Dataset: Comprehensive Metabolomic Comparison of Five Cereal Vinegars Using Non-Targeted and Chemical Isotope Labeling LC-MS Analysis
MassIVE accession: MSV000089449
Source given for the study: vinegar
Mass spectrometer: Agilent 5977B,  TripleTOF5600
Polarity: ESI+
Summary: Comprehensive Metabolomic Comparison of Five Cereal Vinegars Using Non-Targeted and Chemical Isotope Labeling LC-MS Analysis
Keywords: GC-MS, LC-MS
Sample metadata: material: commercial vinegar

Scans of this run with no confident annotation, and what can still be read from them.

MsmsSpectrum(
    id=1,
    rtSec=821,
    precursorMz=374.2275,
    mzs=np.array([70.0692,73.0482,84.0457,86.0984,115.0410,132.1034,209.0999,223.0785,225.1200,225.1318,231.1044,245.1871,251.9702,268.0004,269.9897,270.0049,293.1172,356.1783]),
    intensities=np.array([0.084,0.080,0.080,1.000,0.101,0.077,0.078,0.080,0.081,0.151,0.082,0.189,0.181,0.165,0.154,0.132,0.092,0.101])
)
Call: Mass differences fit C5H7NO3 to 245.1871. Low-mass fragments fit 84.0457 C4H6NO+.

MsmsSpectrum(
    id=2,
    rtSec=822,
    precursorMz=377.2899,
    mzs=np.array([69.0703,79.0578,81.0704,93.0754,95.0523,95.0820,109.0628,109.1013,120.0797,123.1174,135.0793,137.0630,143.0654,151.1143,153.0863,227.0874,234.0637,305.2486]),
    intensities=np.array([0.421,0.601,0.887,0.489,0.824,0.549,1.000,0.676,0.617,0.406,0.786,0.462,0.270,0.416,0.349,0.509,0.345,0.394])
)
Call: Low-mass fragments fit 123.1174 C9H15+, 109.1013 C8H13+, 81.0704 C6H9+, 69.0703 C5H9+.

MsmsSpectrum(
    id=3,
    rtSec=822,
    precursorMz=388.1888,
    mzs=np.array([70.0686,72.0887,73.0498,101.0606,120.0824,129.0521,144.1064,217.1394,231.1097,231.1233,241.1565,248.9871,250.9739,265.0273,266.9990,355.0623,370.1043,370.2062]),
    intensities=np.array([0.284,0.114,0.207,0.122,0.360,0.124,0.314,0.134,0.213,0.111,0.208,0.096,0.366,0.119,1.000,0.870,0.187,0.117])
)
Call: Low-mass fragments fit 101.0606 C5H9O2+.

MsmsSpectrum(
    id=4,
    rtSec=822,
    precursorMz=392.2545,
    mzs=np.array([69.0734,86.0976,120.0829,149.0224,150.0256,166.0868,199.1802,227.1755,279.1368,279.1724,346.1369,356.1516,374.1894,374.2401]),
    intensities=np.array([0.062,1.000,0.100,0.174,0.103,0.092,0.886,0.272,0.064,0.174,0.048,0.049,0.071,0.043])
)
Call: [M+H]+ of C21H33N3O4; a weak lead is Leu-Leu-Phe, CC(C)CC(N)C(=O)NC(CC(C)C)C(=O)NC(Cc1ccccc1)C(=O)O or something close to it. Estimated probability 0.52.
Chance of each structure for C21H33N3O4 [M+H]+: Leu-Leu-Phe, CC(C)CC(N)C(=O)NC(CC(C)C)C(=O)NC(Cc1ccccc1)C(=O)O, p=0.13; Ile-Leu-Phe, CCC(C)C(N)C(=O)NC(CC(C)C)C(=O)NC(Cc1ccccc1)C(=O)O, p=0.05; Leu-Ile-Phe, CCC(C)C(NC(=O)C(N)CC(C)C)C(=O)NC(Cc1ccccc1)C(=O)O, p=0.05; Ile-Ile-Phe, CCC(C)C(N)C(=O)NC(C(=O)NC(Cc1ccccc1)C(=O)O)C(C)CC, p=0.04; not listed, p=0.73
Assigned peaks: 86.0976 C5H12N+; 166.0868 C9H12NO2+; 199.1802 C11H23N2O+; 227.1755 C12H23N2O2+

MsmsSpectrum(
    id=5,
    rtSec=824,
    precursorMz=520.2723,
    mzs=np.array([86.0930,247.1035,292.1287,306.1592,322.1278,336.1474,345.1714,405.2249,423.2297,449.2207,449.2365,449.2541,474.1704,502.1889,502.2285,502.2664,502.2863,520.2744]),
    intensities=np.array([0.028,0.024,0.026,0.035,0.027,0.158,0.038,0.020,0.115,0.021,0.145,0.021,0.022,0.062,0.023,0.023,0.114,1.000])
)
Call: Unknown.

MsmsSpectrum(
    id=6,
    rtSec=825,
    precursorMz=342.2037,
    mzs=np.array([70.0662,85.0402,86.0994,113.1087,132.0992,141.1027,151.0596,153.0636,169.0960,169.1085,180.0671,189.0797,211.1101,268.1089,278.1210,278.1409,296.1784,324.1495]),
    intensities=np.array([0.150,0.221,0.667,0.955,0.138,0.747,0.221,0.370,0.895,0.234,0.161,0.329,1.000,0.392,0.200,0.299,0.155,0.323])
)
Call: Low-mass fragments fit 85.0402 C3H5N2O+, 70.0662 C4H8N+. Commonly read as 70.0662 (proline immonium), though other structures fit.

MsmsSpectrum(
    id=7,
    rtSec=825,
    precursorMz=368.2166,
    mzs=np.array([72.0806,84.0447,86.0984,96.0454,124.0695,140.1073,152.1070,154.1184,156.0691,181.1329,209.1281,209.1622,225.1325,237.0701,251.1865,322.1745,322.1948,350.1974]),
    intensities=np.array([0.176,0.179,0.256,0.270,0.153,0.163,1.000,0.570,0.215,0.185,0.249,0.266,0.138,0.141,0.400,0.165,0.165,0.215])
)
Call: Mass differences fit C2H6O to 322.1745. Low-mass fragments fit 96.0454 C5H6NO+, 84.0447 C4H6NO+, 72.0806 C4H10N+. Commonly read as 84.0447 (glutamate or glutamine fragment), though other structures fit.

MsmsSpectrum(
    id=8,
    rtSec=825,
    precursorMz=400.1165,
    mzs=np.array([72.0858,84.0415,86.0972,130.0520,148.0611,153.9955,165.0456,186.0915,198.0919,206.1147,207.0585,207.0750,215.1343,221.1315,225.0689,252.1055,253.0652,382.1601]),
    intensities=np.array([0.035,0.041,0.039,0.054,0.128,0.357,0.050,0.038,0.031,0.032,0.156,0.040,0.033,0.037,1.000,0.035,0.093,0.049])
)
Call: Formula candidates: C16H22N3O7S+ (score 0.28, explains 86%).

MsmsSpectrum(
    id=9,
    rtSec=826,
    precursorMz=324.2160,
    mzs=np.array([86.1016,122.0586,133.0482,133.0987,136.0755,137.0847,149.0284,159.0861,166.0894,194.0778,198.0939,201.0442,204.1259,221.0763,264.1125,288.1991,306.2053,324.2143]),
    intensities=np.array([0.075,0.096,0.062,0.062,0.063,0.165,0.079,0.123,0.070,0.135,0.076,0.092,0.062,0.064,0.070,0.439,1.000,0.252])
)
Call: Ion C18H30NO4+, likely [M+H]+ of C18H29NO4; structure open. Estimated probability 0.77.
Assigned peaks: 136.0755 C8H10NO+; 306.2053 C18H28NO3+ loss of H2O; 324.2143 precursor

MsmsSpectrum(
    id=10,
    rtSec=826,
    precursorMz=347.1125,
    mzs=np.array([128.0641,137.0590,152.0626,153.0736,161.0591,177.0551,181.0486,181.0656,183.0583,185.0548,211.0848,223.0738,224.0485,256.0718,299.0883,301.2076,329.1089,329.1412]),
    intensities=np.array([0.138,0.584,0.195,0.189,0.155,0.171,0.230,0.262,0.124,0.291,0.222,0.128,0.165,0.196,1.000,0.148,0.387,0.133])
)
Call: Best ion formula, uncertain: C18H19O7+.

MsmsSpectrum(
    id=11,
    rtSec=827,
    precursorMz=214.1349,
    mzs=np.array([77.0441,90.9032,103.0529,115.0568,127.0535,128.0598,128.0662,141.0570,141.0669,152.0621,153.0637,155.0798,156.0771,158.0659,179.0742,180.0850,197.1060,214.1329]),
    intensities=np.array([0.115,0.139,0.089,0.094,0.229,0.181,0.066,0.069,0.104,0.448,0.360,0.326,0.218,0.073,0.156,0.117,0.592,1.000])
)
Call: Best ion formula, uncertain: C13H16N3+. This spectrum alone may not be enough to confirm it.

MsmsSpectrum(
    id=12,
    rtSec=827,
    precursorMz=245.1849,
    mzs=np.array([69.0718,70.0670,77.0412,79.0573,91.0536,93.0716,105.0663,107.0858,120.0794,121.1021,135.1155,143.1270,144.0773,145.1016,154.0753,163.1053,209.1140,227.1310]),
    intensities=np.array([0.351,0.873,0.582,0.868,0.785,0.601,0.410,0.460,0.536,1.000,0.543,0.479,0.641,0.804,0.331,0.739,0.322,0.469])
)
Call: Unassigned.

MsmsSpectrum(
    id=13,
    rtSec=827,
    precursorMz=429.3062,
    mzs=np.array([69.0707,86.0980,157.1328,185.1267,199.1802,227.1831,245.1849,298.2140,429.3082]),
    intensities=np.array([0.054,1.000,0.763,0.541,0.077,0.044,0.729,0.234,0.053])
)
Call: Ion C21H41N4O5+, likely [M+H]+ of C21H40N4O5; structure open. Likely class: Polypeptides. Estimated probability 0.98.
Chance of each structure for C21H40N4O5 [M+H]+: CC(C)CC(NC(=O)C(CC(C)C)NC(=O)C(CC(C)C)NC(=O)C(C)N)C(=O)O (in silico), p=0.09; CCC(C)C(NC(=O)C(CC(C)C)NC(=O)C(CC(C)C)NC(=O)C(C)N)C(=O)O (in silico), p=0.03; not listed, p=0.88
Assigned peaks: 69.0707 C5H9+; 157.1328 C8H17N2O+; 199.1802 C11H23N2O+; 245.1849 C12H25N2O3+; 298.2140 C15H28N3O3+; 429.3082 precursor

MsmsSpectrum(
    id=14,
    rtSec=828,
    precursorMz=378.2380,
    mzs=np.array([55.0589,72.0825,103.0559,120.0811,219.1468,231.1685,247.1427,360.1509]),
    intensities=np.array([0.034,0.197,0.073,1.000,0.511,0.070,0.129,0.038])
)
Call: [M+H]+ of C20H31N3O4; a weak lead is Phe-Leu-Val, CC(C)CC(NC(=O)C(N)Cc1ccccc1)C(=O)NC(C(=O)O)C(C)C or something close to it. Estimated probability 0.53.
Assigned peaks: 120.0811 C8H10N+; 247.1427 C14H19N2O2+

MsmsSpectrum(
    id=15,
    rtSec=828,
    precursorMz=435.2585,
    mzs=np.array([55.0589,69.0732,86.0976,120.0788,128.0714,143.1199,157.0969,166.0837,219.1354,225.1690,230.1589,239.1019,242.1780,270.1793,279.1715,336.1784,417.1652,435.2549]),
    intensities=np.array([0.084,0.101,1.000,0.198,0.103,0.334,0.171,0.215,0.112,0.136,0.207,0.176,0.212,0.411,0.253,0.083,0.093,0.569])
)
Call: Low-mass fragments fit 128.0714 C6H10NO2+, 86.0976 C5H12N+. Commonly read as 86.0976 (leucine or isoleucine immonium), though other structures fit.

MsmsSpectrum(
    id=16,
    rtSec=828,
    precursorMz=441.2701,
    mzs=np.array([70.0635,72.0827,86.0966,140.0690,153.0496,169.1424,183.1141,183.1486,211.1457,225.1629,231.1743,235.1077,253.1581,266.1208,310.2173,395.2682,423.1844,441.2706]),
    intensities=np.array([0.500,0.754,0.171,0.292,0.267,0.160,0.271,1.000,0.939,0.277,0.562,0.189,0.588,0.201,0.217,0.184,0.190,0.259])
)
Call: Mass differences fit CH2O2 to 395.2682. Low-mass fragments fit 86.0966 C5H12N+. Commonly read as 86.0966 (leucine or isoleucine immonium), though other structures fit.

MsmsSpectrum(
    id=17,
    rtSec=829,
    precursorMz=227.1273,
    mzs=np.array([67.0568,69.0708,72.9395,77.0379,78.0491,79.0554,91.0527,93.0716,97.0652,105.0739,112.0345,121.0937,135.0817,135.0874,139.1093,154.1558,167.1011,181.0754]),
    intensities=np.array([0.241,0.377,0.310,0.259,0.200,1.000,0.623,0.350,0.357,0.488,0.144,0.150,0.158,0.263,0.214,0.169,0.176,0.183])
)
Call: Ion formula C12H19O4+; adduct and structure open. Some main peaks are unassigned, so the spectrum may be mixed.

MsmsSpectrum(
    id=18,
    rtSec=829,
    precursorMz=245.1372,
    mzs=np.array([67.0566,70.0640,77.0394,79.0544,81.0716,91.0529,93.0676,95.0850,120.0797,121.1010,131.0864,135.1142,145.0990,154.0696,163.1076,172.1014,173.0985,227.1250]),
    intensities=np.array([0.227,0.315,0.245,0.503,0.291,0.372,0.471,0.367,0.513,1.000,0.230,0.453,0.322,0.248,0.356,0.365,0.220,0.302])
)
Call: Low-mass fragments fit 131.0864 C10H11+, 121.1010 C9H13+, 79.0544 C6H7+, 77.0394 C6H5+, 70.0640 C4H8N+. Commonly read as 70.0640 (proline immonium), though other structures fit.

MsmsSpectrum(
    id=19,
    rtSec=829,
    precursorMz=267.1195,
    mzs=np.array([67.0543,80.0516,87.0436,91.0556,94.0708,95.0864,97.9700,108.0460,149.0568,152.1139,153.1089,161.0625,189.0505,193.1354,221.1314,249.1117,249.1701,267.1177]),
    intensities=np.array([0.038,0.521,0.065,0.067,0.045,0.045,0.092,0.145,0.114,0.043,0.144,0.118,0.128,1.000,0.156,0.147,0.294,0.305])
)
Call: Ion formula C12H20NaO5+; adduct and structure open. This ion alone may not settle the call. Some main peaks are unassigned, so the spectrum may be mixed.

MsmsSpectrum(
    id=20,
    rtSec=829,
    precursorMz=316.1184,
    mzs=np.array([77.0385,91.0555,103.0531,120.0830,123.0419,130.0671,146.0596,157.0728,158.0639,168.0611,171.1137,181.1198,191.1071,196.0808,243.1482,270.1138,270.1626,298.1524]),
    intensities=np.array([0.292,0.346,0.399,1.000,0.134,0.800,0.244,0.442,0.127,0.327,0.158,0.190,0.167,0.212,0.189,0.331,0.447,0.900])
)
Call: Mass differences fit CH2O2 to 270.1138. Low-mass fragments fit 91.0555 C7H7+, 77.0385 C6H5+. Commonly read as 91.0555 (benzyl or tropylium), though other structures fit.

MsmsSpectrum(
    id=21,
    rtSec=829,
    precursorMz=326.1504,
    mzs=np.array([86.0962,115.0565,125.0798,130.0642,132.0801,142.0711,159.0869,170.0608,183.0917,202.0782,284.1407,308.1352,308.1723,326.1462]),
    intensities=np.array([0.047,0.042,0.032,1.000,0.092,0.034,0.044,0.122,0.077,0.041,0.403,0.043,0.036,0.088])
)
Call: Ion C18H20N3O3+, likely [M+H]+ of C18H19N3O3; structure open. Estimated probability 0.79.
Assigned peaks: 86.0962 C5H12N+; 130.0642 C9H8N+; 132.0801 C9H10N+; 170.0608 C11H8NO+; 183.0917 C12H11N2+; 284.1407 C16H18N3O2+ loss of C2H2O

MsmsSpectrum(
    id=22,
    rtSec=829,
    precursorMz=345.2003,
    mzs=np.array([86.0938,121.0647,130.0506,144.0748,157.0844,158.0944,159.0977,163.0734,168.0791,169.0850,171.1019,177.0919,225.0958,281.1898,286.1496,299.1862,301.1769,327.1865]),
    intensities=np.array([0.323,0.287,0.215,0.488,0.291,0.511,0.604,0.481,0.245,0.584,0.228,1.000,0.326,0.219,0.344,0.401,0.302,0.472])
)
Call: Best ion formula, uncertain: C16H29N2O6+. A better scan would help confirm this.

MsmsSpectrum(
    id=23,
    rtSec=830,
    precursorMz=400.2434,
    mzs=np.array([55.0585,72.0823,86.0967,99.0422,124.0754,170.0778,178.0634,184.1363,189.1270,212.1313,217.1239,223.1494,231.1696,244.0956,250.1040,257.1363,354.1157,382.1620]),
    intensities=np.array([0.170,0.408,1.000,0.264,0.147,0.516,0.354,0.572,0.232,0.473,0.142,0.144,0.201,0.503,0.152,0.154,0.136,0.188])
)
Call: Best ion formula, uncertain: C19H34N3O6+. Estimated probability 0.54.
Chance of each structure for C19H33N3O6 [M+H]+: C=CCC(O)C(=O)NC(CC(C)C)C(=O)NC(CC(C)C)C(=O)NCC(=O)O, p=0.11; not listed, p=0.89
Assigned peaks: 86.0967 C5H12N+; 124.0754 C7H10NO+; 170.0778 C3H12N3O5+; 189.1270 C13H17O+; 217.1239 C14H17O2+; 223.1494 C17H19+; 231.1696 C11H23N2O3+; 250.1040 C8H16N3O6+

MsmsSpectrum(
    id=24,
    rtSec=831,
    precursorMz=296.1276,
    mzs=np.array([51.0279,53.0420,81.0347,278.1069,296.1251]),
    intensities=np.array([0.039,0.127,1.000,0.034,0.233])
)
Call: Formula candidates: C18H18NO3+ (score 0.61, explains 46%). The first would be C18H17NO3 as [M+H]+. Low-mass fragments fit 81.0347 C5H5O+.

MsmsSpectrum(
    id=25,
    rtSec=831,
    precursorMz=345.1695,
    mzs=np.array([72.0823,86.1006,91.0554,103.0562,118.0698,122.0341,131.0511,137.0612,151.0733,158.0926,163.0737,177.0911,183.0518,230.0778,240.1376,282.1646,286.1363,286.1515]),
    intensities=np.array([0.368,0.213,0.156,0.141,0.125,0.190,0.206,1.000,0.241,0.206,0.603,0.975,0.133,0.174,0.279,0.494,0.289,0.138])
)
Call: Ion formula C20H25O5+; adduct and structure open. Some main peaks are unassigned, so the spectrum may be mixed.
